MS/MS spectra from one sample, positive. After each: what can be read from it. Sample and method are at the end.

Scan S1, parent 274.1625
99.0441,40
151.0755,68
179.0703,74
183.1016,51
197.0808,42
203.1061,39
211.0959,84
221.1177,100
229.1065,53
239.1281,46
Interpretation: No confident match or formula. It comes off at 4.2 min.

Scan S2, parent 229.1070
99.0441,17 C5H7O2+
123.0805,18 C8H11O+
137.0598,30 C8H9O2+ (C3H8O3 lost)
149.0962,20 C10H13O+ (CH4O4 lost)
151.0755,53 C9H11O2+ (C2H6O3 lost)
169.0860,39 C9H13O3+ (C2H4O2 lost)
177.0911,51
179.0703,22 C10H11O3+ (CH6O2 lost)
195.1016,100
213.1123,56
Interpretation: Ion formula C11H17O5+; adduct and structure open. Confidence 0.99. It comes off at 4.2 min.

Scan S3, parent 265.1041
105.0698,1 C8H9+
133.1012,1 C10H13+
185.1148,2
213.1117,1 C11H17O4+ (CHNaO lost)
219.0997,2 C11H16NaO3+ (CH2O2 lost)
220.0976,2
220.1335,2
248.0915,2
248.1281,3
265.1045,100 precursor
Interpretation: Best ion formula, uncertain: C12H18NaO5+. This ion alone may not settle the call. Confidence 0.73. It comes off at 4.2 min.

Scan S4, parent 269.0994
95.0492,16 C6H7O+
125.0597,14 C7H9O2+
139.0366,9 C5H8NaO3+
153.0537,10
229.0647,12
233.1182,9
247.0260,12
251.0890,42 C11H16NaO5+ (H2O lost)
251.1268,11
269.0997,100 precursor
Interpretation: Ion C11H18NaO6+, likely [M+Na]+ of C11H18O6; structure open. Confidence 0.82. It comes off at 4.2 min.

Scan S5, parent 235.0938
101.0598,20 C5H9O2+
113.0598,5 C6H9O2+
115.0755,8 C6H11O2+
119.0856,5 C9H11+
129.0546,9 C6H9O3+
137.0961,7 C9H13O+ (C2H3NaO3 lost)
168.0744,5
183.1018,5 C10H15O3+ (CHNaO lost)
201.1122,8
235.0943,100 precursor
Interpretation: Ion C11H16NaO4+, likely [M+Na]+ of C11H16O4; structure open. This ion alone may not settle the call. Confidence 0.83. It comes off at 4.4 min.

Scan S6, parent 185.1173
83.0857,28 C6H11+
93.0700,83 C7H9+ (C3H8O3 lost)
95.0492,50 C6H7O+ (C4H10O2 lost)
107.0856,82 C8H11+ (C2H6O3 lost)
109.0649,29 C7H9O+ (C3H8O2 lost)
111.0805,77 C7H11O+ (C3H6O2 lost)
125.0961,38 C8H13O+ (C2H4O2 lost)
135.0804,100 C9H11O+ (CH6O2 lost)
153.0911,98 C9H13O2+ (CH4O lost)
167.1068,34 C10H15O2+ (H2O lost)
Interpretation: Tentatively the lipid FA 9:2;O methyl ester (C10H16O3, [M+H]+). Confidence 0.53. It comes off at 4.4 min.

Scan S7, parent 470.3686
96.0809,6 C6H10N+
114.0914,17 C6H12NO+
209.1650,24 C12H21N2O+
226.1917,7 C12H24N3O+
322.2488,23 C18H32N3O2+
323.2522,6
435.3333,44 C24H43N4O3+ (H2O + NH3 lost)
436.3363,17
453.3438,100 C24H45N4O4+ (NH3 lost)
454.3469,40
Interpretation: [M+NH4]+ of C24H44N4O4; best candidate, uncertain: O=C1CCCCCNC(=O)CCCCCNC(=O)CCCCCNC(=O)CCCCCN1. Confidence 0.61. It comes off at 4.4 min.
Candidates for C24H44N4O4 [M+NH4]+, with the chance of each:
  O=C1CCCCCNC(=O)CCCCCNC(=O)CCCCCNC(=O)CCCCCN1, p=0.61
  something else, p=0.39

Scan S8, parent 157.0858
79.0545,6 C6H7+ (C2H6O3 lost)
83.0857,100 C6H11+ (C2H2O3 lost)
84.0890,8
93.0699,7 C7H9+ (CH2O2 + H2O lost)
97.0077,17
97.0648,10 C6H9O+ (C2H4O2 lost)
106.9920,19
111.0805,10 C7H11O+ (CH2O2 lost)
125.0026,43
139.0754,6 C8H11O2+ (H2O lost)
Interpretation: Ion C8H13O3+, likely [M+H]+ of C8H12O3; structure open. Confidence 0.87. It comes off at 4.4 min.

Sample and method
Source given for the study: environmental samples
MS platform: Q Exactive
Preparation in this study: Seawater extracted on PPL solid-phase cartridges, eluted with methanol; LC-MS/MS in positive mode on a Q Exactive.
Material: seawater dissolved organic matter
Extract: PPL solid-phase extraction
Method: positive mode
Title: Marine DOM Hawaii K-Bay Survey
MassIVE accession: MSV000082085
